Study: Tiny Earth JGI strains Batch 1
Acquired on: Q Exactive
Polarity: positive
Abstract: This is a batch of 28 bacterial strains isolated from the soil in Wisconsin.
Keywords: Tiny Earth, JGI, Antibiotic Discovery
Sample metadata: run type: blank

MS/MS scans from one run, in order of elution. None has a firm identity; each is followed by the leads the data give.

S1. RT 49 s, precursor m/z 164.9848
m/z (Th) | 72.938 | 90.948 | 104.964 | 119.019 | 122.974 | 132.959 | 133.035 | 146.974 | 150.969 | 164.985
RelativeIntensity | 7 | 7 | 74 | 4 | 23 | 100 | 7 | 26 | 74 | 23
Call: Reads as inorganic or metal-containing ion. Estimated probability 0.80.

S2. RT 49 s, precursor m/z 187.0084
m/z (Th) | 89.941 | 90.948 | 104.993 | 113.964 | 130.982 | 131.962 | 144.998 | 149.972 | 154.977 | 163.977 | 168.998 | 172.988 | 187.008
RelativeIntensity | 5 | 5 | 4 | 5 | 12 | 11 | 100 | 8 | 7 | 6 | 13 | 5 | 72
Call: Reads as inorganic or metal-containing ion. Estimated probability 0.80.

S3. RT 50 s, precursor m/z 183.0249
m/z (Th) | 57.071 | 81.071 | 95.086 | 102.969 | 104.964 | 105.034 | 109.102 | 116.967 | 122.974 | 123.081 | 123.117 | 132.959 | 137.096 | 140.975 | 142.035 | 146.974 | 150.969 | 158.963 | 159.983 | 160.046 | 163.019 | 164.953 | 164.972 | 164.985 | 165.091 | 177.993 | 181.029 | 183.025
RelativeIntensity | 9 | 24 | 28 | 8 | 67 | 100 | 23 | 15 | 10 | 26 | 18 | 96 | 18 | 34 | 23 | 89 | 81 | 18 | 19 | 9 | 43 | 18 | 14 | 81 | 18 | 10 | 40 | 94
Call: Losses from the precursor: HF to 163.019. Formula: undetermined. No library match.

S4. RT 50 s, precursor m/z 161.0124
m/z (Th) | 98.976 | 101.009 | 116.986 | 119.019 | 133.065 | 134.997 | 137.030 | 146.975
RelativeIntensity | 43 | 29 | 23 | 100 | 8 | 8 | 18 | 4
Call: Likely magnesium adduct ion: MgC4H9O3S+. Estimated probability 0.77.

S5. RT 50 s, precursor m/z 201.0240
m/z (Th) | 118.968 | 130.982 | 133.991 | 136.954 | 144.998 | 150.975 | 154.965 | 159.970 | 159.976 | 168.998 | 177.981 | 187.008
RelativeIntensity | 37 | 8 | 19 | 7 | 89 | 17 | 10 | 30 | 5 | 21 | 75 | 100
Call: Reads as inorganic or metal-containing ion. Estimated probability 0.65.

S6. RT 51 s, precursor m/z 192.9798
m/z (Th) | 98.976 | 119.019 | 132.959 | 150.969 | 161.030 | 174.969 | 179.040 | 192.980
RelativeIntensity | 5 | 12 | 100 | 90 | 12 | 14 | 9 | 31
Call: Likely iron adduct ion: FeC4H9O5+. Estimated probability 0.91.

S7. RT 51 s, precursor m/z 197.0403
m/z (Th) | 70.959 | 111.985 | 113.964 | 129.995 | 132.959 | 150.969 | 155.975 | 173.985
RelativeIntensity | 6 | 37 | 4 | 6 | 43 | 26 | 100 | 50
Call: Reads as inorganic or metal-containing ion. Estimated probability 0.80.

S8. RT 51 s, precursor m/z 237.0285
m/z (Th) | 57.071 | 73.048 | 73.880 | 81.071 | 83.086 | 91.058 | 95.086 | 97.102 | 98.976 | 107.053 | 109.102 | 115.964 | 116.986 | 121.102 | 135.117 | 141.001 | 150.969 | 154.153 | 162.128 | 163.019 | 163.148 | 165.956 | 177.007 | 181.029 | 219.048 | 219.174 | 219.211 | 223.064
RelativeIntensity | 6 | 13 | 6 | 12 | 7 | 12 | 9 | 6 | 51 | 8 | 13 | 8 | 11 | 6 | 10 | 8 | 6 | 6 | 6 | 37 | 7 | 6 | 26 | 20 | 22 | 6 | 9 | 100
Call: Reads as metal adduct ion. Estimated probability 0.50.
